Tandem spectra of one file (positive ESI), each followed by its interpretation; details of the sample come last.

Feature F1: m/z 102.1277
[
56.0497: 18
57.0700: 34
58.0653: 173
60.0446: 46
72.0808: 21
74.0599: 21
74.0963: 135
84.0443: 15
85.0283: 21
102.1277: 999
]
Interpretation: Tentatively Triethylamine, CCN(CC)CC (C6H15N, [M+H]+). (p = 0.56). It comes off at 3.3 min.
Chance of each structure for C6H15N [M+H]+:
- Triethylamine, CCN(CC)CC, p=0.56
- not listed, p=0.44
Peak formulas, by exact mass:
- 57.0700 C4H9+
- 58.0653 C3H8N+
- 72.0808 C4H10N+
- 74.0963 C4H12N+
- 102.1277 C6H16N+ precursor

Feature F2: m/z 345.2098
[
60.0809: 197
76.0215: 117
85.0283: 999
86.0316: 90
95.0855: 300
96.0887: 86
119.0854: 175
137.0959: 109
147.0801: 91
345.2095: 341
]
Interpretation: Tentatively the lipid CAR 10:2;O2 (C17H29NO6, [M+H]+). The selected precursor is its M+1 isotope peak. (p = 0.55). It comes off at 4.1 min.

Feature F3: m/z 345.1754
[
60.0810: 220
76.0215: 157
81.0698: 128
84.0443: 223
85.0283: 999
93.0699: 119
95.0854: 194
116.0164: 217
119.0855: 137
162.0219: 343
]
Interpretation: Small ions: 119.0855 C9H11+, 95.0854 C7H11+, 93.0699 C7H9+, 85.0283 C4H5O2+, 84.0443 C4H6NO+, 81.0698 C6H9+, 60.0810 C3H10N+. Often a marker: 85.0283 (the acylcarnitine marker), 84.0443 (glutamate or glutamine fragment); isomers are possible. It comes off at 4.1 min.

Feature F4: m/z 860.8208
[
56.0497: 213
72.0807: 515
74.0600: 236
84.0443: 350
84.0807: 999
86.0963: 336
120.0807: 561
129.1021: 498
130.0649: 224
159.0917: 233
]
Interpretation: Small ions: 159.0917 C10H11N2+, 130.0649 C9H8N+, 129.1021 C6H13N2O+, 120.0807 C8H10N+, 86.0963 C5H12N+, 84.0807 C5H10N+, 84.0443 C4H6NO+, 74.0600 C3H8NO+, 72.0807 C4H10N+, 56.0497 C3H6N+. Often a marker: 159.0917 (tryptophan immonium), 130.0649 (indole methylene), 120.0807 (phenylalanine immonium); isomers are possible. It comes off at 4.5 min.

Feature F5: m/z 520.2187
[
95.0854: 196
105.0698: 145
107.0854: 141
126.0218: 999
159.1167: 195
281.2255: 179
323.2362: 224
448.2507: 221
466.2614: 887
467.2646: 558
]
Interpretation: Small ions: 159.1167 C12H15+, 107.0854 C8H11+, 105.0698 C8H9+, 95.0854 C7H11+. It comes off at 4.6 min.

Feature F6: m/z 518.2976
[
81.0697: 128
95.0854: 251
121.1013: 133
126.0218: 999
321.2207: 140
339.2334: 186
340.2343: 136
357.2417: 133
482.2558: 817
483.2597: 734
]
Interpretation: Losses from the precursor: H2O + NH3 to 483.2597. Small ions: 121.1013 C9H13+, 95.0854 C7H11+, 81.0697 C6H9+. It comes off at 4.8 min.

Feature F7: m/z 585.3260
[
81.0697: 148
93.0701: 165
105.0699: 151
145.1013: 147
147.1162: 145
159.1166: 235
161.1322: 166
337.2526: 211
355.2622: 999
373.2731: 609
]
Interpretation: [M+H]+ of C30H48O11; a weak lead is hyocholoyl-24-O-(beta-glucuronate), CC(CCC(=O)OC1OC(C(=O)O)C(O)C(O)C1O)C1CCC2C3C(O)C(O)C4CC(O)CCC4(C)C3CCC12C or something close to it. (p = 0.51). It comes off at 5.2 min.
Chance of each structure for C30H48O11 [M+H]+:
- hyocholoyl-24-O-(beta-glucuronate), CC(CCC(=O)OC1OC(C(=O)O)C(O)C(O)C1O)C1CCC2C3C(O)C(O)C4CC(O)CCC4(C)C3CCC12C, p=0.39
- not listed, p=0.61
Peak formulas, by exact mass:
- 81.0697 C6H9+
- 93.0701 C7H9+
- 105.0699 C8H9+
- 145.1013 C11H13+
- 147.1162 C11H15+
- 159.1166 C12H15+
- 161.1322 C12H17+
- 355.2622 C24H35O2+
- 373.2731 C24H37O3+

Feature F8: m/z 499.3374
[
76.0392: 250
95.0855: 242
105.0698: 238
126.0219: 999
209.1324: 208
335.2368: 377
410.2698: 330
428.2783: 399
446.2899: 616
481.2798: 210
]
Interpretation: Ion C26H47N2O7+, likely [M+NH4]+ of C26H43NO7; structure open. (p = 0.78). It comes off at 5.2 min.
Peak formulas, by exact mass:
- 76.0392 C2H6NO2+
- 95.0855 C7H11+
- 105.0698 C8H9+
- 209.1324 C16H17+
- 335.2368 C24H31O+
- 410.2698 C26H36NO3+
- 428.2783 C26H38NO4+
- 446.2899 C26H40NO5+

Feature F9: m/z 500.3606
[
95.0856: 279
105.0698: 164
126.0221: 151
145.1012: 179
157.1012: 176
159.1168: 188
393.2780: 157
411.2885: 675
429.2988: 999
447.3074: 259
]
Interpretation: Small ions: 159.1168 C12H15+, 157.1012 C12H13+, 145.1012 C11H13+, 105.0698 C8H9+, 95.0856 C7H11+. It comes off at 5.2 min.

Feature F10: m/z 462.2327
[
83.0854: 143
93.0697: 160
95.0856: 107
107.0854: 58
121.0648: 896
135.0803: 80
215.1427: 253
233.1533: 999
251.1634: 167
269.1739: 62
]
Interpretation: Ion C21H36NO10+, likely [M+NH4]+ of C21H32O10; structure open. (p = 0.90). It comes off at 5.4 min.
Peak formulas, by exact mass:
- 83.0854 C6H11+
- 93.0697 C7H9+
- 95.0856 C7H11+
- 107.0854 C8H11+
- 121.0648 C8H9O+
- 135.0803 C9H11O+
- 215.1427 C15H19O+
- 233.1533 C15H21O2+
- 251.1634 C15H23O3+
- 269.1739 C15H25O4+

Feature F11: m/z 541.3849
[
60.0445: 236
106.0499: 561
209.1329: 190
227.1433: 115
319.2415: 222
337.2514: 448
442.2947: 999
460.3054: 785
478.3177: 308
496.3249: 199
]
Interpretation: Candidate ion formulas, none certain: C29H53N2O7+ 0.15. Small ions: 106.0499 C3H8NO3+, 60.0445 C2H6NO+. It comes off at 5.5 min.

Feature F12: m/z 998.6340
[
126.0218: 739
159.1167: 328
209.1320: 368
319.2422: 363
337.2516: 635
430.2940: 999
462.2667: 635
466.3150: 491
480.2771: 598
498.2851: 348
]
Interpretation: Small ions: 159.1167 C12H15+. It comes off at 5.6 min.

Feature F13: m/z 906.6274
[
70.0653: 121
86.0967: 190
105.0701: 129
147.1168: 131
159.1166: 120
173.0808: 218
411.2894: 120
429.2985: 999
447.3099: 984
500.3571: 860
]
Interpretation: Small ions: 173.0808 C8H13O4+, 159.1166 C12H15+, 147.1168 C11H15+, 105.0701 C8H9+, 86.0967 C5H12N+, 70.0653 C4H8N+. Often a marker: 86.0967 (leucine or isoleucine immonium); isomers are possible. It comes off at 5.8 min.

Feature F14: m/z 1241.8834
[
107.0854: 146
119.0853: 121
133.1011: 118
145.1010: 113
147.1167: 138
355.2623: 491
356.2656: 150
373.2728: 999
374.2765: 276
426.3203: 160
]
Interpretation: Small ions: 147.1167 C11H15+, 145.1010 C11H13+, 133.1011 C10H13+, 119.0853 C9H11+, 107.0854 C8H11+. It comes off at 6.1 min.

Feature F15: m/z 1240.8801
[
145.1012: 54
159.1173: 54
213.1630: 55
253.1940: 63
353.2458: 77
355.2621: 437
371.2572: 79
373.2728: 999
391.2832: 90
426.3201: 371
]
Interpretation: Small ions: 159.1173 C12H15+, 145.1012 C11H13+. It comes off at 6.1 min.

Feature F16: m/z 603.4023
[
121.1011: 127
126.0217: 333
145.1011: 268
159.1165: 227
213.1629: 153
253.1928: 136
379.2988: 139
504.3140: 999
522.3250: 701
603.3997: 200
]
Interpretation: Best ion formula, uncertain: C31H59N2O7S+. (p = 0.57). It comes off at 6.5 min.
Peak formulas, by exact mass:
- 121.1011 C9H13+
- 126.0217 C2H8NO3S+
- 145.1011 C11H13+
- 159.1165 C12H15+
- 213.1629 C16H21+
- 379.2988 C19H43N2O3S+
- 504.3140 C29H46NO4S+
- 522.3250 C29H48NO5S+
- 603.3997 C31H59N2O7S+ precursor

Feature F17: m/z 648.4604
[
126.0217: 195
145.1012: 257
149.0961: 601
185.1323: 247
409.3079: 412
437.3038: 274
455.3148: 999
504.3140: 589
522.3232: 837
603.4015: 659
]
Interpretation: Losses from the precursor: C2H7N to 603.4015. Small ions: 149.0961 C10H13O+, 145.1012 C11H13+. It comes off at 6.5 min.

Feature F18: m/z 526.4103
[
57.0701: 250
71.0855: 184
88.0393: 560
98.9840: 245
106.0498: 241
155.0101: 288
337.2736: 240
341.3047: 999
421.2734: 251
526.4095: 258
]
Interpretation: Candidate ion formulas, none certain: C30H56NO6+ 0.58. If C30H56NO6+: assigned ions: 341.3047 C21H41O3+, 337.2736 C21H37O3+, 71.0855 C5H11+, 57.0701 C4H9+. It comes off at 6.5 min.

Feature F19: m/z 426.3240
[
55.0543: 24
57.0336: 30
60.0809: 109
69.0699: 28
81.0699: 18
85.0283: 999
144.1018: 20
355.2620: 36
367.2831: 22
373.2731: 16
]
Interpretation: Candidate ion formulas, none certain: C23H45N3O2P+ 0.09. Small ions: 85.0283 C4H5O2+, 60.0809 C3H10N+. Often a marker: 85.0283 (the acylcarnitine marker); isomers are possible. It comes off at 7.3 min.

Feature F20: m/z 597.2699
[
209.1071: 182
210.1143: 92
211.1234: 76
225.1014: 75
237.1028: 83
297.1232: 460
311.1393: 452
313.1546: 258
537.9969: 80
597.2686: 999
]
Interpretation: Ion C34H37N4O6+, likely [M+H]+ of C34H36N4O6; structure open. (p = 0.84). It comes off at 7.5 min.
Chance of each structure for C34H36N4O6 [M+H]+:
- C=CC1=C(C)C(C=c2[nH]c(=Cc3[nH]c(C=C4NC(=O)C(C)=C4C=C)c(C)c3CCC(=O)O)c(CCC(=O)OC)c2C)=NC1=O (in silico), p=0.04
- C=CC1=C(C)C(C=c2[nH]c(=Cc3[nH]c(C=C4NC(=O)C(C)=C4C=C)c(C)c3CCC(=O)OC)c(CCC(=O)O)c2C)=NC1=O (in silico), p=0.04
- C=CC1=C(C)C(C=c2[nH]c(=Cc3[nH]c(C=C4NC(=O)C(C)=C4C=C)c(C)c3CCC(=O)OC)c(CC(=O)OC)c2C)=NC1=O, p=0.04
- not listed, p=0.88
Peak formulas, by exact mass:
- 209.1071 C14H13N2+
- 210.1143 C14H14N2+•
- 211.1234 C14H15N2+
- 225.1014 C14H13N2O+
- 237.1028 C15H13N2O+
- 297.1232 C17H17N2O3+
- 311.1393 C18H19N2O3+
- 313.1546 C18H21N2O3+
- 597.2686 C34H37N4O6+ precursor

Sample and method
Sample origin: Mus musculus
Instrument: Q Exactive
Preparation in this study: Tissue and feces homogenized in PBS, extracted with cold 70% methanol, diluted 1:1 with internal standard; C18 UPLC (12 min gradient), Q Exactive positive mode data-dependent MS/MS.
Extract: 70% methanol
Genotype: Baat knockout
Material: gallbladder
Study: BAAT knockout mouse metabolome
Keywords: Mouse, bile acid, BAAT
MassIVE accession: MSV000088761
